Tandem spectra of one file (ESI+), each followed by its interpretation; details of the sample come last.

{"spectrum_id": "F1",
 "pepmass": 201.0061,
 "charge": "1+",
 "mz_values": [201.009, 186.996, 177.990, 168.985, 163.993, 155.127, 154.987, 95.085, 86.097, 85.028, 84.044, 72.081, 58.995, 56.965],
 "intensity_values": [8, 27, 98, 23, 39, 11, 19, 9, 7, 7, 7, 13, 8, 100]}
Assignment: Small ions: 85.028 C4H5O2+, 84.044 C4H6NO+. Formula: undetermined. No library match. RT 2.5 min.

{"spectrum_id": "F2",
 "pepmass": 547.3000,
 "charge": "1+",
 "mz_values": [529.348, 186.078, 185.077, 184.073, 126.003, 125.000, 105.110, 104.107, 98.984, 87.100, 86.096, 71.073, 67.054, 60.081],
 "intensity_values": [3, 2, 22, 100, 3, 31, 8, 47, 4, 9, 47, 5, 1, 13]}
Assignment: Small ions: 104.107 C5H14NO+, 86.096 C5H12N+, 60.081 C3H10N+. Commonly read as 104.107 (choline), though other structures fit. Formula candidates: C27H44N2NaO8+ 0.11. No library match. RT 2.9 min.

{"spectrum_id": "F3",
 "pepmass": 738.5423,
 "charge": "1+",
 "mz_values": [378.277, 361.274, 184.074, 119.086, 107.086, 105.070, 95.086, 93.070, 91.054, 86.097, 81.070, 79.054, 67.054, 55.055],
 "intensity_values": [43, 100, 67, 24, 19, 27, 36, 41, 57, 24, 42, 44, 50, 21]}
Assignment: Ion formula probably C42H77NO7P+. Class: Glycerophospholipids. (p = 0.72). RT 4.0 min.

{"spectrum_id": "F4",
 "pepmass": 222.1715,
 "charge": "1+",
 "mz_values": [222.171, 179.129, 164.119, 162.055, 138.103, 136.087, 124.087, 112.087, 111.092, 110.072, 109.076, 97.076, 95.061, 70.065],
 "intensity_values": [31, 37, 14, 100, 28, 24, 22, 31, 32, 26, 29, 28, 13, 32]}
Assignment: Likely formula C11H19N5 ([M+H]+, ion C11H20N5+). (p = 0.83). RT 4.2 min.

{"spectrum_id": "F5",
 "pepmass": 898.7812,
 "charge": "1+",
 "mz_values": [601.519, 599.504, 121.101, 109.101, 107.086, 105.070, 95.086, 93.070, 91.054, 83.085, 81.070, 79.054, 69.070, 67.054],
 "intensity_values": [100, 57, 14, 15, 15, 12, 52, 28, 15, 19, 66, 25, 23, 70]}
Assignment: Ion formula probably C55H105NNaO6+. Another ion of the same compound would help confirm this. (p = 0.70). RT 4.5 min.

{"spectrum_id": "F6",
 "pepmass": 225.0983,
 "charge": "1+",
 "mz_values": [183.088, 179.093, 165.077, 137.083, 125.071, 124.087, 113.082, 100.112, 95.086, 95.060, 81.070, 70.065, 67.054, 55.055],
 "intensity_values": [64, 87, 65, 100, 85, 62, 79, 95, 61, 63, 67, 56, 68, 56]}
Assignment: Precursor loses C2H2O to 183.088, CH2O2 to 179.093, C2H4O2 to 165.077. Assigned ions: 179.093 C8H11N4O+, 137.083 C6H9N4+, 125.071 C6H9N2O+, 113.082 C4H9N4+. Ion formula probably C9H13N4O3+. (p = 0.71). RT 4.9 min.

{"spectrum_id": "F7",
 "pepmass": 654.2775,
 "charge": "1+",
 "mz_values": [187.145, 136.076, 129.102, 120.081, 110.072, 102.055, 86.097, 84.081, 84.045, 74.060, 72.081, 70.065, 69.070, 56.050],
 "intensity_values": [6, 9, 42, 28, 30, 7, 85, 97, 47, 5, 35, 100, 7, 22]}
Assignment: Small ions: 86.097 C5H12N+, 84.081 C5H10N+, 70.065 C4H8N+. Commonly read as 86.097 (leucine or isoleucine immonium), 84.081 (lysine or pipecolate immonium), 70.065 (proline immonium), though other structures fit. Formula candidates: C32H40N5O10+ 0.13. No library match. RT 6.0 min.

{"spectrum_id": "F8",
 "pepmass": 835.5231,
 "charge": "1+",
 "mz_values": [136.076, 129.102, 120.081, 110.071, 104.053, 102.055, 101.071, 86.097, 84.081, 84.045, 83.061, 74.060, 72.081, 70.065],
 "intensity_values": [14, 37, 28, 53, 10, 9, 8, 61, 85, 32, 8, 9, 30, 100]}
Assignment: Small ions: 86.097 C5H12N+, 84.081 C5H10N+, 70.065 C4H8N+. Commonly read as 84.081 (lysine or pipecolate immonium), 70.065 (proline immonium), though other structures fit. Formula: undetermined. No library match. RT 6.1 min.

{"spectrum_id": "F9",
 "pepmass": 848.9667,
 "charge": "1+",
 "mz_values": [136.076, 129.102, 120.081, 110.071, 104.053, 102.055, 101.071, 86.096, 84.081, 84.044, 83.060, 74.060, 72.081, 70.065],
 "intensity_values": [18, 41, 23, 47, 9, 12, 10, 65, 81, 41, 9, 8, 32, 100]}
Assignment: Small ions: 86.096 C5H12N+, 84.081 C5H10N+, 70.065 C4H8N+. Commonly read as 86.096 (leucine or isoleucine immonium), 84.081 (lysine or pipecolate immonium), 70.065 (proline immonium), though other structures fit. Formula: undetermined. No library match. RT 6.1 min.

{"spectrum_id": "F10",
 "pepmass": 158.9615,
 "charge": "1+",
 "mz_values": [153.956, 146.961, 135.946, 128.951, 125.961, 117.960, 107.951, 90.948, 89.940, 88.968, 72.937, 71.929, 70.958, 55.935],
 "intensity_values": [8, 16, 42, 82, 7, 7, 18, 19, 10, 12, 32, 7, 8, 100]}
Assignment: Reads as inorganic or metal-containing ion. (p = 0.80). RT 7.5 min.

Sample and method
Species: Mus musculus
Mass spectrometer: Q Exactive
This injection: material: large intestine tissue; treatment: uninfected control; method: reverse phase C8, positive ESI, Q Exactive Plus, ddMS2; setting: 5 cm from anus; health: healthy; time: 12 days post infection
Title: Mice GIMap Large-Intestine Positive
